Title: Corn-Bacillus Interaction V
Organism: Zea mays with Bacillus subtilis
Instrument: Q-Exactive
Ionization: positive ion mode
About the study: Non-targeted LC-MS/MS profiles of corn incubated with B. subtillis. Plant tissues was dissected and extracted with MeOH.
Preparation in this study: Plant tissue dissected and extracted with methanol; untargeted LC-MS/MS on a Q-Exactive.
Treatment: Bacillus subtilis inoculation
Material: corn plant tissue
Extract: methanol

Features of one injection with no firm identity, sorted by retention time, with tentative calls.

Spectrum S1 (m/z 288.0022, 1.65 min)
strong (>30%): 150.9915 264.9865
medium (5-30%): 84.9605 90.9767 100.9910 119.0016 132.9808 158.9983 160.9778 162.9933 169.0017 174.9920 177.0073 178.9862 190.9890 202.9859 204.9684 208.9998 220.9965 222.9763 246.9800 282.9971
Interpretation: Reads as calcium adduct ion (CaC9H9N2O5Na+). Estimated probability 0.73.

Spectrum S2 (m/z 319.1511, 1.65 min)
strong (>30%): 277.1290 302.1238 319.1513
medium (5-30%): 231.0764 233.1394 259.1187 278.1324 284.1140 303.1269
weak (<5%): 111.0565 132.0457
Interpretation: Best ion formula, uncertain: C14H19N6O3+. Estimated probability 0.77.
Assigned peaks: 319.1513 = C14H19N6O3+ (precursor); 302.1238 = C14H16N5O3+ (NH3 lost); 284.1140 = C14H14N5O2+ (H2O + NH3 lost); 277.1290 = C13H17N4O3+ (CH2N2 lost); 259.1187 = C13H15N4O2+ (CH4N2O lost); 233.1394 = C12H17N4O+ (C2H2N2O2 lost); 231.0764 = C12H11N2O3+ (C2H8N4 lost)

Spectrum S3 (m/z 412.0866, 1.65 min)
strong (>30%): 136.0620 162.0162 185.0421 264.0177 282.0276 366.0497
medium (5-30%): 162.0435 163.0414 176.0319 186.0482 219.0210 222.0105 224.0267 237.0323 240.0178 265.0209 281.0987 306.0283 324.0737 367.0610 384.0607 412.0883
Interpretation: Best ion formula, uncertain: C17H18NO11+. This ion alone may not settle the call. Some main peaks are unassigned, so the spectrum may be mixed.
